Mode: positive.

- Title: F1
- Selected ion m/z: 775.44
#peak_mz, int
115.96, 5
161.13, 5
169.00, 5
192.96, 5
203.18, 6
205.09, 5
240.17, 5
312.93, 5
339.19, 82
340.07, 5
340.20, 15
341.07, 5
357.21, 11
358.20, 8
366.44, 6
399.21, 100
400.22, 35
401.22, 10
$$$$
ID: Best ion formula, uncertain: C44H64NaO10+. A better scan would help confirm this. Estimated probability 0.88. tR 4.5 min.

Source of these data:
Organism: Cyanobacteria
Acquired on: maXis
Method: maXis instrument
Dataset: Cyanobacterial collection Plate31
Tags: cyanobacteria
